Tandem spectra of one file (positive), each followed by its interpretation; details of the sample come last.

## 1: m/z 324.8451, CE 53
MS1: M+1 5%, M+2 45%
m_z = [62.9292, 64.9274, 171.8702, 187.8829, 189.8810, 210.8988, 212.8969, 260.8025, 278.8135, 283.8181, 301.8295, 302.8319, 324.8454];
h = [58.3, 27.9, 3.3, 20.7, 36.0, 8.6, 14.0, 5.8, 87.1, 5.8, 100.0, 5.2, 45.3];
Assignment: Likely inorganic or metal-containing ion. Retention 310 s.

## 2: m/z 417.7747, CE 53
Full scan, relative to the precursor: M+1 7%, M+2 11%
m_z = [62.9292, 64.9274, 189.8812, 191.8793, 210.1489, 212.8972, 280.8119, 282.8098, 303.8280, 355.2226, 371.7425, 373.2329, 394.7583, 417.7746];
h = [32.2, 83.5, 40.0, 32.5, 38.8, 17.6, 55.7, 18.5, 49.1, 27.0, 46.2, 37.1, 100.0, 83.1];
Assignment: Likely inorganic or metal-containing ion. Retention 311 s.

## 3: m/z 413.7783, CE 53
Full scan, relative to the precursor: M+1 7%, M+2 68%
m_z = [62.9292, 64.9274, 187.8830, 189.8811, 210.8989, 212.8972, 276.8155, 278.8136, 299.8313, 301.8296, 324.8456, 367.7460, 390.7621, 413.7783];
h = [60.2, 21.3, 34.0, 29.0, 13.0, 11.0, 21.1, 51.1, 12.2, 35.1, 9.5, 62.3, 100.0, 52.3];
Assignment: Likely inorganic or metal-containing ion. Retention 311 s.

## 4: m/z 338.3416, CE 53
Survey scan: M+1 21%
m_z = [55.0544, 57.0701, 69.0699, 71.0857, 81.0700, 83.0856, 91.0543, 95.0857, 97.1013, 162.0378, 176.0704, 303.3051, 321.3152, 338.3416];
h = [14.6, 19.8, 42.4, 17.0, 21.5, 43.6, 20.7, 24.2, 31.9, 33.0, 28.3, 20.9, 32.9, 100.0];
assignment = ["C4H7+", "C4H9+", "C5H9+", "C5H11+", "C6H9+", "C6H11+", "C7H7+", "C7H11+", "C7H13+", "", "", "C22H39+", "C22H41O+", "precursor"]
Assignment: Likely the lipid FA 22:1 amide (C22H43NO, [M+H]+). Retention 311 s.

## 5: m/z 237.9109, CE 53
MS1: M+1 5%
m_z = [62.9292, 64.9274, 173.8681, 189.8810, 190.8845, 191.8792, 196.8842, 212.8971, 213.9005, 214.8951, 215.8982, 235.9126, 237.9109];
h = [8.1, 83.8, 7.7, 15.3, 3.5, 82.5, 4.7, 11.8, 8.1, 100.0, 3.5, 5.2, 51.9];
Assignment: Likely inorganic or metal-containing ion. Retention 310 s.

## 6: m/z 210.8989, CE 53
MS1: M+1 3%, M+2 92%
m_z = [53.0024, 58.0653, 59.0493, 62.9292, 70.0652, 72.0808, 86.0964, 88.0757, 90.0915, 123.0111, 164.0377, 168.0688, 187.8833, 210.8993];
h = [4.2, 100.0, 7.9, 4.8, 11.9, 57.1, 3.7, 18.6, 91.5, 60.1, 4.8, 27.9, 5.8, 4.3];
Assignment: No confident match or formula. Retention 306 s.

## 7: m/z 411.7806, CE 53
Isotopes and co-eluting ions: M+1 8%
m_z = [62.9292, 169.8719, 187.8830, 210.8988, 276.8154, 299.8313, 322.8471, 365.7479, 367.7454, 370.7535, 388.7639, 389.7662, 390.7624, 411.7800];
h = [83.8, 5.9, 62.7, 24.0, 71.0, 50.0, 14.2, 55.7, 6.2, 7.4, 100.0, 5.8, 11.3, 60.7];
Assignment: Likely inorganic or metal-containing ion. Retention 315 s.

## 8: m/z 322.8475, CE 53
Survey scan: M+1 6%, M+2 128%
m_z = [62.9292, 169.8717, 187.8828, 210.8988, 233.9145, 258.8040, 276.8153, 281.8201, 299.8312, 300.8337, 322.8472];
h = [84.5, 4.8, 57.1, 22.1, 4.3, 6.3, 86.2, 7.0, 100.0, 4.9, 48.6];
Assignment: Likely inorganic or metal-containing ion. Retention 310 s.

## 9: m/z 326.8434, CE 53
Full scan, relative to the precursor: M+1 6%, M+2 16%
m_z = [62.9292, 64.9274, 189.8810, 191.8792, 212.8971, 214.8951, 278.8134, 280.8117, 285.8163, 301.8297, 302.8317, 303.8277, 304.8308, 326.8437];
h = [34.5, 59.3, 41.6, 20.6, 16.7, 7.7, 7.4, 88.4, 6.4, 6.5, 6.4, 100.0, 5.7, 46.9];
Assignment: Likely inorganic or metal-containing ion. Retention 306 s.

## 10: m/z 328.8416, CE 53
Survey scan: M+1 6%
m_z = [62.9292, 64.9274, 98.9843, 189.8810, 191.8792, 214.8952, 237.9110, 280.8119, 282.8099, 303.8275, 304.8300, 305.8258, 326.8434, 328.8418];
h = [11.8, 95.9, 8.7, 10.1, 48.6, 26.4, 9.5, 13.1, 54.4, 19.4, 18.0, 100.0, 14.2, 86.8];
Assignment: Likely inorganic or metal-containing ion. Retention 306 s.

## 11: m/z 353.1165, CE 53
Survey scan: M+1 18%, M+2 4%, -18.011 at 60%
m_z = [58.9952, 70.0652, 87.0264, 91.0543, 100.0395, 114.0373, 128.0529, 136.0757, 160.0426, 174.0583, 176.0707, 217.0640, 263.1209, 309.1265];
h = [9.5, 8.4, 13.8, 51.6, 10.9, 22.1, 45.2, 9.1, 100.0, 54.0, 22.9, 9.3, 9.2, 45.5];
assignment = ["C2H3S+", "C4H8N+", "C4H7S+", "C7H7+", "C4H6NO2+", "C5H8NS+", "C6H10NS+", "C8H10NO+", "C6H10NO2S+", "C7H12NO2S+", "C10H10NO2+", "C8H13N2O3S+", "C14H19N2OS+", "C15H21N2O3S+"]
Assignment: Tentatively Benzylpenicilloic acid, CC1(C)SC(C(NC(=O)Cc2ccccc2)C(=O)O)NC1C(=O)O (C16H20N2O5S, [M+H]+). Class: Carboxylic acids and derivatives. Retention 314 s.
Candidates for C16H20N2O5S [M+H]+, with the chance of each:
- Benzylpenicilloic acid, CC1(C)SC(C(NC(=O)Cc2ccccc2)C(=O)O)NC1C(=O)O, p=69%
- CC1(C)C(C(=O)O)N2C(=O)C(NC(=O)Cc3ccccc3)C2[SH]1O, p=7%
- something else, p=24%

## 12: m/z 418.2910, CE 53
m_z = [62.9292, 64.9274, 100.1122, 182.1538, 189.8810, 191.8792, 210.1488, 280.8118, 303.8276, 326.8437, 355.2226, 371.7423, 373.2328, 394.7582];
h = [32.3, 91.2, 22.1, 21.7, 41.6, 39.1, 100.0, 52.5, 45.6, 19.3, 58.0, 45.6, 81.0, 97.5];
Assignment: Precursor loses C2H7N to 373.2328. Low-mass fragments fit 100.1122 C6H14N+. The spectrum may be mixed. Retention 307 s.

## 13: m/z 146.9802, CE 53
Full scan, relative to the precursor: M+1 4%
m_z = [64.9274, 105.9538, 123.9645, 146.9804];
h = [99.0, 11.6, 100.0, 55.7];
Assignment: Likely inorganic or metal-containing ion. Retention 317 s.

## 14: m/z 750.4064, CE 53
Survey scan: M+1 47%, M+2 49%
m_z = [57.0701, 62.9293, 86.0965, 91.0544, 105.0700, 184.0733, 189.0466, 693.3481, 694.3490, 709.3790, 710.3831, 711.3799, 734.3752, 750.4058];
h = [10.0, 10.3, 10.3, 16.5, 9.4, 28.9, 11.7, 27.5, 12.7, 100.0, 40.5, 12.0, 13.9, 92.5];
assignment = ["C4H9+", "", "", "C7H7+", "C8H9+", "C9H12O4+•", "", "C36H53O13+", "", "C37H57O13+", "", "", "C38H56NO13+", "precursor"]
Assignment: Tentative composition C39H60NO13+. The call may need more than this one scan. Retention 308 s.

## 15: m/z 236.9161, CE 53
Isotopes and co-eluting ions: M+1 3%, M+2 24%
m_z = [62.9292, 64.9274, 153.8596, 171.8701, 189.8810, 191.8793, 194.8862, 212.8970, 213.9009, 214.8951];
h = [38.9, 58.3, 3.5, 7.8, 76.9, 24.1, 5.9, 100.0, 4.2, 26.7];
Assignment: Likely inorganic or metal-containing ion. Retention 305 s.

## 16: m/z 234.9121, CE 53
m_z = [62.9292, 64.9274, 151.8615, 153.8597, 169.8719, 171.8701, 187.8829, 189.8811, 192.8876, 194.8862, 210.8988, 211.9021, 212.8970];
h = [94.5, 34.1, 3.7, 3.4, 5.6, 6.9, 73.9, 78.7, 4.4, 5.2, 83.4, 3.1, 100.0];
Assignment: Likely inorganic or metal-containing ion. The spectrum may be mixed. Retention 310 s.

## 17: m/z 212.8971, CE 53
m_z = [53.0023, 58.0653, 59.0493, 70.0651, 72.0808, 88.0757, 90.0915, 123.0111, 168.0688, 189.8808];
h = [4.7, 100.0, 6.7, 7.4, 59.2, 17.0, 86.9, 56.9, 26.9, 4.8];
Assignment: Unassigned. The spectrum may be mixed. Retention 314 s.

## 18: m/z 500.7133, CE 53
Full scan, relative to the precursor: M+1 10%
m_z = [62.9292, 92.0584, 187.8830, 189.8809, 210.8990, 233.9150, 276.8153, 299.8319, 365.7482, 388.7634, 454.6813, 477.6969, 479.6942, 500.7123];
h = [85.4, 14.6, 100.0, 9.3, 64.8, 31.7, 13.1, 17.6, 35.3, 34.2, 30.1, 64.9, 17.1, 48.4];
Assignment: Likely inorganic or metal-containing ion. Retention 303 s.

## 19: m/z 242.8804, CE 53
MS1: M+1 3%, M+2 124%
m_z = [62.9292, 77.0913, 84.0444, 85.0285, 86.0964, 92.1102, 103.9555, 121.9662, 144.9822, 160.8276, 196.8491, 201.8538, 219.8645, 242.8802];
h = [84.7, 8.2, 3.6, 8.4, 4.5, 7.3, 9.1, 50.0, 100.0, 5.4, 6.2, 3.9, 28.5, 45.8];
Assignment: Likely inorganic or metal-containing ion. Retention 306 s.

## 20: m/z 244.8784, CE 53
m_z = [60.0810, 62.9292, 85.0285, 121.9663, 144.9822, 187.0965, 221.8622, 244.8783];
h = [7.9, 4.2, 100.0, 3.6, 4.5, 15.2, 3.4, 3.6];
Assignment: Unassigned. Retention 305 s.

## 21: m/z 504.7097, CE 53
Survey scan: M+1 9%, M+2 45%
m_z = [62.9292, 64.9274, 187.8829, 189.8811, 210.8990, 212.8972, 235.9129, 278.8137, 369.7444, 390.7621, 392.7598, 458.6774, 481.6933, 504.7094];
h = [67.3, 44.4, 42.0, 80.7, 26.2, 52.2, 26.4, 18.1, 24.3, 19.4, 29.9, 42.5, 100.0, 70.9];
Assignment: Likely inorganic or metal-containing ion. Retention 316 s.

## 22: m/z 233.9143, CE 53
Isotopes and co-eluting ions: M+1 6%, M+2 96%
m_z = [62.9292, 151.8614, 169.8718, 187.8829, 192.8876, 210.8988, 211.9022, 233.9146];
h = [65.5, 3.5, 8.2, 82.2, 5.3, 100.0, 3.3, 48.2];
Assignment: Likely inorganic or metal-containing ion. Retention 314 s.

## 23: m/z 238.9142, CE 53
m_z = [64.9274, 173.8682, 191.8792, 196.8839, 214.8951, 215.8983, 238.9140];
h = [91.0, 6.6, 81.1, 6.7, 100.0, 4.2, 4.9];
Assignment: Likely inorganic or metal-containing ion. The spectrum may be mixed. Retention 318 s.

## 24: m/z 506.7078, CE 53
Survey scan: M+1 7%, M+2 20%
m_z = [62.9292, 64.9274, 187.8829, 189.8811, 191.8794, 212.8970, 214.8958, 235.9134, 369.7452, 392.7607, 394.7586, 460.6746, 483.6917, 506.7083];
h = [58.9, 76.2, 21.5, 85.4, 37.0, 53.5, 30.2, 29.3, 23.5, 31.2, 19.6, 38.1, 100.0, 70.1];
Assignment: Likely inorganic or metal-containing ion. Retention 311 s.

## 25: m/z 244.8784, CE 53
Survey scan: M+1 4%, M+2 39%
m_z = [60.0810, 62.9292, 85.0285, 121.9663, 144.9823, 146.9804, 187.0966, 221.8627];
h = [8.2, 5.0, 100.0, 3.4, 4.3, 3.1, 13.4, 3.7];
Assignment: Not annotated. Retention 318 s.

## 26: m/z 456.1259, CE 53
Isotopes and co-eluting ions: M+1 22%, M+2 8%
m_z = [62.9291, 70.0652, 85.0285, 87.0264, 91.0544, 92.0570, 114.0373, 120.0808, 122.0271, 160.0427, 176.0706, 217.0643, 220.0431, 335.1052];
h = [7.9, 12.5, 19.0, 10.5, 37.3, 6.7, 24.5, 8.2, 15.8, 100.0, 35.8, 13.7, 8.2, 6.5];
assignment = ["", "C4H8N+", "C4H5O2+", "C4H7S+", "C7H7+", "", "C5H8NS+", "C8H10N+", "C3H8NO2S+", "C6H10NO2S+", "C10H10NO2+", "", "C11H10NO2S+", ""]
Assignment: Ion C19H26N3O6S2+, likely [M+H]+ of C19H25N3O6S2; structure open. Class: Carboxylic acids and derivatives. Retention 303 s.
Candidates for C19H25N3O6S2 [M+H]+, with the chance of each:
- benzylpenicilloyl-cysteine, CC1(C)SC(C(NC(=O)Cc2ccccc2)C(=O)NC(CS)C(=O)O)NC1C(=O)O, p=47%
- something else, p=53%

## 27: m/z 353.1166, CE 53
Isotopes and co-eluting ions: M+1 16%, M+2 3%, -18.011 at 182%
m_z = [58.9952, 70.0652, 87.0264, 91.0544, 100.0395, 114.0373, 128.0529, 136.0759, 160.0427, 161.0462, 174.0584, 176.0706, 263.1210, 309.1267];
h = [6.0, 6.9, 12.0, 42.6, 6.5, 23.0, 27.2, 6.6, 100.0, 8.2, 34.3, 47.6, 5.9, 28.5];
assignment = ["C2H3S+", "C4H8N+", "C4H7S+", "C7H7+", "C4H6NO2+", "C5H8NS+", "C6H10NS+", "C8H10NO+", "C6H10NO2S+", "", "C7H12NO2S+", "C10H10NO2+", "C14H19N2OS+", "C15H21N2O3S+"]
Assignment: Tentatively Benzylpenicilloic acid, CC1(C)SC(C(NC(=O)Cc2ccccc2)C(=O)O)NC1C(=O)O (C16H20N2O5S, [M+H]+). Retention 302 s.
Candidates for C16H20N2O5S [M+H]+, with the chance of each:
- Benzylpenicilloic acid, CC1(C)SC(C(NC(=O)Cc2ccccc2)C(=O)O)NC1C(=O)O, p=67%
- CC1(C)C(C(=O)O)N2C(=O)C(NC(=O)Cc3ccccc3)C2[SH]1O, p=7%
- something else, p=26%

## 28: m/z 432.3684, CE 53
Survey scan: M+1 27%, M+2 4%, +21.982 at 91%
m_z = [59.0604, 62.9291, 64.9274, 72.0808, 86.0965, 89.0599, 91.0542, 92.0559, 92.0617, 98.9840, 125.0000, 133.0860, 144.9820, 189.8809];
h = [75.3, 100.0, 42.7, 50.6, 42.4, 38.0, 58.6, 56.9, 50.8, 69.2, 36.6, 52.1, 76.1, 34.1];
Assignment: Low-mass fragments fit 133.0860 C6H13O3+, 91.0542 C7H7+, 89.0599 C4H9O2+, 86.0965 C5H12N+, 72.0808 C4H10N+, 59.0604 C2H7N2+. Possible markers: 133.0860 (polyethylene glycol unit), 91.0542 (benzyl or tropylium), 89.0599 (polyethylene glycol unit). Retention 303 s.

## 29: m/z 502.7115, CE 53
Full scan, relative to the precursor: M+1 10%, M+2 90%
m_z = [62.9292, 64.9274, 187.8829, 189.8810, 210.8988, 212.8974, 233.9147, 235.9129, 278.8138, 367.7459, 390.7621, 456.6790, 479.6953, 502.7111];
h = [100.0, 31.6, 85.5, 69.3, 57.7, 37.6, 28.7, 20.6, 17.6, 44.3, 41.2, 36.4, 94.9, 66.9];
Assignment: Likely inorganic or metal-containing ion. Retention 302 s.

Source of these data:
Instrument: Thermo Q Exactive Orbitrap
Sample: method: MS/MS positive mode; run type: pooled QC; material: Cultured cells; chromatography: HILIC; SeQuant ZIC-pHILIC (150 x 4.2 mm, 5 um)
Study: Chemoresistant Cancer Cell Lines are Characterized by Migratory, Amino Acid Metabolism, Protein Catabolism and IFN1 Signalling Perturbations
